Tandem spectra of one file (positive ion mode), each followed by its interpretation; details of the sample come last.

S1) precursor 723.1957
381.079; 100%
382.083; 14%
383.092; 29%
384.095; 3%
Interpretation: Best ion formula, uncertain: C27H40NaO21+. This ion alone may not settle the call. (p = 0.74). RT 0.2 min.
Annotated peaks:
- 383.092 C24H15O5+
- 381.079 C15H18NaO10+

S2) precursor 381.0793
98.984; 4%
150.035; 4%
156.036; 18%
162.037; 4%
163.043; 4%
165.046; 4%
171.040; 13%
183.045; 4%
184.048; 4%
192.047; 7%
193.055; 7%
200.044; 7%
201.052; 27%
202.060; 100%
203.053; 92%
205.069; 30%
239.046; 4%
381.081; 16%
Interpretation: C15H18NaO10+; most likely C15H18O10 as [M+Na]+. No structure assigned. This scan alone may not settle the call. (p = 0.72). RT 0.3 min.
Annotated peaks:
- 381.081 C15H18NaO10+ precursor
- 203.053 C6H12NaO6+
- 202.060 C10H11NaO3+•
- 201.052 C10H10NaO3+

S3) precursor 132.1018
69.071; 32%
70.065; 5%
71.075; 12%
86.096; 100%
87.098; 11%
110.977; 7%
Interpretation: [M+H]+ of C6H13NO2; a weak lead is Isoleucine, CCC(C)C(N)C(=O)O or something close to it. (p = 0.57). RT 0.4 min.
Annotated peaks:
- 86.096 C5H12N+ (CH2O2 lost)
- 70.065 C4H8N+ (C2H6O2 lost)
- 69.071 C5H9+ (CH5NO2 lost)
Chance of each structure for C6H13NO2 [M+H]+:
- Isoleucine, CCC(C)C(N)C(=O)O: 0.57
- Leucine, CC(C)CC(N)C(=O)O: 0.07
- not listed: 0.36

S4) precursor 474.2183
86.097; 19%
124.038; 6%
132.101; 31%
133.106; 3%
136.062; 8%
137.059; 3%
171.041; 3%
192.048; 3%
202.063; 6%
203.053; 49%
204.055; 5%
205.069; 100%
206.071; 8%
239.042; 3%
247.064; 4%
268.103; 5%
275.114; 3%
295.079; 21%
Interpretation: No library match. No formula scored well. By mass alone: 132.101 C6H14NO2+, 86.097 C5H12N+. Commonly read as 86.097 (leucine or isoleucine immonium), though other structures fit. RT 0.4 min.

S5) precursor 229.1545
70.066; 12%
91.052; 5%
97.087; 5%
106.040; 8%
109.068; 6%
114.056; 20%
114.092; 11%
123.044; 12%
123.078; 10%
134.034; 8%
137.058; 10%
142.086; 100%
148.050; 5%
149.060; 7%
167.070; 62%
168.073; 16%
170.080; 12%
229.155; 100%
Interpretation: Tentatively Tmap, CC(C(=O)N1CCCC1C(=O)[O-])[N+](C)(C)C (C11H21N2O3, [M]+). This scan alone may not settle the call. (p = 0.63). RT 0.4 min.
Annotated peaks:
- 229.155 C11H21N2O3+ precursor
- 142.086 C7H12NO2+ (C4H9NO lost)
- 114.092 C6H12NO+
- 70.066 C4H8N+
Chance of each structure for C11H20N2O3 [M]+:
- Tmap, CC(C(=O)N1CCCC1C(=O)[O-])[N+](C)(C)C: 0.63
- not listed: 0.37

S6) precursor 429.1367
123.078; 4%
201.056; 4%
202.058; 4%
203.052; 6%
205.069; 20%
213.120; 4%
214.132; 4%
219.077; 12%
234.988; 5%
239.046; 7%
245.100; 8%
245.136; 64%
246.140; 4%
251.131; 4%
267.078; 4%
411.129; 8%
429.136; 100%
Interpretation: Best ion formula, uncertain: C17H26NaO11+. (p = 0.67). RT 0.4 min.
Annotated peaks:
- 429.136 C17H26NaO11+ precursor
- 245.136 C10H22NaO5+
- 245.100 C9H18NaO6+
- 205.069 C6H14NaO6+
- 203.052 C6H12NaO6+
- 123.078 C6H12NaO+

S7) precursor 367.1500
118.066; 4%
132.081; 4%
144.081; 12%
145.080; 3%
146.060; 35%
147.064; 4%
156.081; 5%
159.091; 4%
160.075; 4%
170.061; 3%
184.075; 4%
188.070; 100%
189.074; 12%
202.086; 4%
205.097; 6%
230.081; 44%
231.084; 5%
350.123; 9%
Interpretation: [M+H]+ of C17H22N2O7; a weak lead is 1-beta-D-Glucopyranosyl-L-tryptophan, NC(Cc1cn(C2OC(CO)C(O)C(O)C2O)c2ccccc12)C(=O)O or something close to it. (p = 0.62). RT 0.5 min.
Annotated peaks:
- 350.123 C17H20NO7+ (NH3 lost)
- 230.081 C13H12NO3+
- 205.097 C11H13N2O2+
- 188.070 C11H10NO2+
- 159.091 C10H11N2+
- 156.081 C11H10N+
- 146.060 C9H8NO+
- 144.081 C10H10N+
- 132.081 C9H10N+
Chance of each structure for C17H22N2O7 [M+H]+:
- Tryptophan 2-C-mannoside, NC(Cc1c(C2OC(CO)C(O)C(O)C2O)[nH]c2ccccc12)C(=O)O: 0.29
- 1-beta-D-Glucopyranosyl-L-tryptophan, NC(Cc1cn(C2OC(CO)C(O)C(O)C2O)c2ccccc12)C(=O)O: 0.09
- NC(Cc1c[nH]c2ccccc12)C(=O)OC1C(O)OC(CO)C(O)C1O: 0.04
- not listed: 0.58

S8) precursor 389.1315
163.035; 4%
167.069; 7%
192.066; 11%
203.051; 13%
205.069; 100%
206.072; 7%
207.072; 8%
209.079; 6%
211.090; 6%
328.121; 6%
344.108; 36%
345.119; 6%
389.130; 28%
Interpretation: [M+Na]+ of C17H22N2O7; a weak lead is 1-beta-D-Glucopyranosyl-L-tryptophan, NC(Cc1cn(C2OC(CO)C(O)C(O)C2O)c2ccccc12)C(=O)O or something close to it. This ion alone may not settle the call. (p = 0.58). RT 0.6 min.
Annotated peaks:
- 389.130 C17H22N2NaO7+ precursor
- 205.069 C6H14NaO6+
- 192.066 C10H10NO3+
- 167.069 C7H12NaO3+
- 163.035 C4H7N2O5+

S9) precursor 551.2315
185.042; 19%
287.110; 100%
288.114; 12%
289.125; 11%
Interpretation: Best ion formula, uncertain: C22H40NaO14+. (p = 0.70). RT 1.7 min.
Annotated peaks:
- 287.110 C11H20NaO7+
- 185.042 C6H10NaO5+

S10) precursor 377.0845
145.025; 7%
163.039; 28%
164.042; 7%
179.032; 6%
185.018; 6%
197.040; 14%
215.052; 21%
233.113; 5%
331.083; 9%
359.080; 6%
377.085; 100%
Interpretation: C16H18NaO9+; most likely C16H18O9 as [M+Na]+. No structure assigned. This scan alone may not settle the call. (p = 0.89). RT 2.4 min.
Annotated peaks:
- 377.085 C16H18NaO9+ precursor
- 215.052 C7H12NaO6+
- 179.032 C7H8NaO4+
- 163.039 C9H7O3+
- 145.025 C7H6NaO2+
Chance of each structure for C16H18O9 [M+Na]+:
- Biflorin, Cc1cc(=O)c2c(O)c(C3OC(CO)C(O)C(O)C3O)c(O)cc2o1: 0.19
- Chrysolandol, COc1cc(O)cc2c1C(=O)C1(O)C(O)C(O)C(C)(O)CC1(O)C2=O: 0.08
- Auxarthrol B, COc1cc(O)c2c(c1)C(=O)C1(O)CC(C)(O)C(O)C(O)C1(O)C2=O: 0.03
- not listed: 0.70

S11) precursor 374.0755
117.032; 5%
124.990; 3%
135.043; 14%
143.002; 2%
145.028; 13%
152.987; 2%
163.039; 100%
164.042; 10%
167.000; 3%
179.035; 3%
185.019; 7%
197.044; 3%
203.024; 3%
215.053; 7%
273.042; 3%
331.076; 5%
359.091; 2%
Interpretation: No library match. No formula scored well. RT 2.6 min.

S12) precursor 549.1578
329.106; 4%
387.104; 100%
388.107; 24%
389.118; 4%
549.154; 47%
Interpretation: Best ion formula, uncertain: C24H30NaO13+. This scan alone may not settle the call. (p = 0.71). RT 2.9 min.
Annotated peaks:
- 549.154 C24H30NaO13+ precursor
- 387.104 C18H20NaO8+

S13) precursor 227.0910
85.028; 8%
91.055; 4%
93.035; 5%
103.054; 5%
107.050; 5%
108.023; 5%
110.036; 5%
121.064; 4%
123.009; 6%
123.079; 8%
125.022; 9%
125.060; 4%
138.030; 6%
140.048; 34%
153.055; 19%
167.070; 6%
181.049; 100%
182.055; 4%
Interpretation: The ion is C11H15O5+. This scan alone may not settle the call. (p = 0.93). RT 3.1 min.
Annotated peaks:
- 181.049 C9H9O4+ (C2H6O lost)
- 167.070 C9H11O3+ (C2H4O2 lost)
- 153.055 C8H9O3+ (C3H6O2 lost)
- 125.060 C7H9O2+
- 123.079 C8H11O+
- 121.064 C8H9O+
- 107.050 C7H7O+
- 103.054 C8H7+
- 85.028 C4H5O2+

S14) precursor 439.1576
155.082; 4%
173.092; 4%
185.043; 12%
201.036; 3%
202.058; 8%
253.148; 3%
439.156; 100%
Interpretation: The ion is C19H28NaO10+. This scan alone may not settle the call. RT 3.1 min.

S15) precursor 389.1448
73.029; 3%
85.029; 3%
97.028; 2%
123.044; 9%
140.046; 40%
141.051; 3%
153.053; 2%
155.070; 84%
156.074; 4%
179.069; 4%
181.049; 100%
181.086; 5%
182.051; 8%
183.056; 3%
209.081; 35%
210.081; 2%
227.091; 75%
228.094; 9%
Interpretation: [M+H]+ of C17H24O10; a weak lead is COc1cc(C(=O)CCOC2OC(CO)C(O)C(O)C2O)cc(OC)c1O or something close to it. (p = 0.51). RT 3.1 min.
Annotated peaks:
- 227.091 C11H15O5+
- 181.086 C10H13O3+
- 181.049 C9H9O4+
- 155.070 C8H11O3+
- 140.046 C7H8O3+•
Chance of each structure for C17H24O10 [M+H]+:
- COc1cc(C(=O)CCOC2OC(CO)C(O)C(O)C2O)cc(OC)c1O: 0.22
- not listed: 0.78

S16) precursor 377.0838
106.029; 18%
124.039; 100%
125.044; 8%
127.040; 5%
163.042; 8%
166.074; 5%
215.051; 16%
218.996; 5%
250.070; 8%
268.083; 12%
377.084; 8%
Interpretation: The ion is C16H18NaO9+. This scan alone may not settle the call. Much of the strong signal is not assigned to this ion. RT 3.1 min.

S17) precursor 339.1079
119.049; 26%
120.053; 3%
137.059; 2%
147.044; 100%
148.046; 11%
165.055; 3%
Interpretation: [M+H]+ of C16H18O8; a weak lead is 4-P-Coumaroylquinic acid, O=C(C=Cc1ccc(O)cc1)OC1C(O)CC(O)(C(=O)O)CC1O or something close to it. (p = 0.58). RT 3.3 min.
Annotated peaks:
- 147.044 C9H7O2+
- 119.049 C8H7O+
Chance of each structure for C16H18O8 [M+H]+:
- O=C(C=Cc1ccc(O)cc1)OC1CC(O)(C(=O)O)CC(O)C1O: 0.30
- 4-P-Coumaroylquinic acid, O=C(C=Cc1ccc(O)cc1)OC1C(O)CC(O)(C(=O)O)CC1O: 0.12
- not listed: 0.58

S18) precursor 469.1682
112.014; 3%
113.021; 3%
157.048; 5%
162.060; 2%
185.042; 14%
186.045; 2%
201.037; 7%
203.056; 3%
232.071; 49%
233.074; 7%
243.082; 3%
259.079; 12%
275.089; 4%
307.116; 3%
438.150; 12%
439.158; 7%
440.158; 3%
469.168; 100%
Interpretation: [M+Na]+ of C20H30O11; a weak lead is COc1cc(C=CCO)cc(OC)c1OC(CO)COC1OC(CO)C(O)C(O)C1O or something close to it. (p = 0.63). RT 3.3 min.
Annotated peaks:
- 469.168 C20H30NaO11+ precursor
- 439.158 C19H28NaO10+ (CH2O lost)
- 438.150 C19H27NaO10+•
- 307.116 C14H20NaO6+
- 275.089 C13H16NaO5+
- 259.079 C9H16NaO7+
- 232.071 C11H13NaO4+•
- 201.037 C6H10NaO6+
- 185.042 C6H10NaO5+
- 157.048 C7H9O4+
- 113.021 C3H6NaO3+
Chance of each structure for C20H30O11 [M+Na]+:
- COc1cc(C=CCO)cc(OC)c1OC(CO)COC1OC(CO)C(O)C(O)C1O: 0.63
- not listed: 0.37

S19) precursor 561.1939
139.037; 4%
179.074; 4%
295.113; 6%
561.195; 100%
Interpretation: The ion is C26H34NaO12+. This scan alone may not settle the call. RT 3.4 min.

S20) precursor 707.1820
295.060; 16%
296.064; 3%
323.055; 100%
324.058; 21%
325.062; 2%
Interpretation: Best ion formula, uncertain: C32H35O18+. (p = 0.80). RT 3.5 min.
Annotated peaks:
- 323.055 C18H11O6+
- 295.060 C17H11O5+

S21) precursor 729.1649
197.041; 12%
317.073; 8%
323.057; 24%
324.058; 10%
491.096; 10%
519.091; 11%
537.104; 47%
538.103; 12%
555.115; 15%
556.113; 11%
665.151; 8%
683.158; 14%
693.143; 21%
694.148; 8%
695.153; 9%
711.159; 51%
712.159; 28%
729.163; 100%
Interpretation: Best ion formula, uncertain: C32H34NaO18+. RT 3.5 min.

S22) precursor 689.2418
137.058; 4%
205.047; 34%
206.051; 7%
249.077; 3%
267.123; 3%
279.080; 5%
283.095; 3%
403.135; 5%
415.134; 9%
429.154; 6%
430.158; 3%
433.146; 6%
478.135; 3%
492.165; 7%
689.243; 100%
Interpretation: C32H42NaO15+; most likely C32H42O15 as [M+Na]+. No structure assigned. (p = 0.77). RT 3.7 min.
Annotated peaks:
- 689.243 C32H42NaO15+ precursor
- 433.146 C20H26NaO9+
- 429.154 C23H25O8+
- 403.135 C19H24NaO8+
- 283.095 C15H16NaO4+
- 279.080 C21H11O+
- 267.123 C14H19O5+
- 205.047 C9H10NaO4+
Chance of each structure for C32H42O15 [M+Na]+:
- COc1cc(C(O)C(CO)Oc2c(OC)cc(C(O)C(CO)Oc3c(OC)cc(C(O)C(O)CO)cc3OC)cc2OC)ccc1O (in silico): 0.13
- not listed: 0.87

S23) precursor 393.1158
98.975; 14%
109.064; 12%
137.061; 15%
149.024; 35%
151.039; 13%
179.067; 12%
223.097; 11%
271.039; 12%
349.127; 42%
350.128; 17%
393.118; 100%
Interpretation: Best ion formula, uncertain: C17H22NaO9+. (p = 0.76). RT 3.9 min.
Annotated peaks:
- 393.118 C17H22NaO9+ precursor
- 349.127 C16H22NaO7+ (CO2 lost)
- 223.097 C12H15O4+
- 179.067 C8H12NaO3+
- 151.039 C8H7O3+
- 149.024 C8H5O3+
- 109.064 C7H9O+

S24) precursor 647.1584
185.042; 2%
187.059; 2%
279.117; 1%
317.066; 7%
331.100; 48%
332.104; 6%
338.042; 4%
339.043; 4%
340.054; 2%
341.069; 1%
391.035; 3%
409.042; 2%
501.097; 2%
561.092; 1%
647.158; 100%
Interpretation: C28H32NaO16+; most likely C28H32O16 as [M+Na]+. No structure assigned. Class: Flavonoids. (p = 0.97). RT 4.0 min.
Annotated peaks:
- 647.158 C28H32NaO16+ precursor
- 391.035 C10H15O16+
- 331.100 C12H20NaO9+
Chance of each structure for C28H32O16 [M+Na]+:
- Isorhamnetin 3-O-neohesperidoside, COc1cc(-c2oc3cc(O)cc(O)c3c(=O)c2OC2OC(CO)C(O)C(O)C2OC2OC(C)C(O)C(O)C2O)ccc1O: 0.06
- 7-O-Methylrutin, COc1cc(O)c2c(=O)c(OC3OC(COC4OC(C)C(O)C(O)C4O)C(O)C(O)C3O)c(-c3ccc(O)c(O)c3)oc2c1: 0.04
- not listed: 0.90

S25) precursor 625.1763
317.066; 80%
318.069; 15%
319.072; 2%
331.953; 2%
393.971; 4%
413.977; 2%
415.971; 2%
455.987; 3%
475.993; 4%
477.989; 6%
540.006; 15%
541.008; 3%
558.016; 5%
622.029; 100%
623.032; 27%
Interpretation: The ion is C28H33O16+. Much of the strong signal is not assigned to this ion. RT 4.0 min.

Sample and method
Source given for the study: food metagenome
Acquired on: maXis
Study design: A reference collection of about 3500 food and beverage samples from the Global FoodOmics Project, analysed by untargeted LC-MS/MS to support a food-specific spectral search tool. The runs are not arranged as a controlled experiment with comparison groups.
Material: food and beverage
Method: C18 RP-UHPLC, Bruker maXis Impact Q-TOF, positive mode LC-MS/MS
Extract: ethanol
Title: Global Foodomics dataset 3500
Accession: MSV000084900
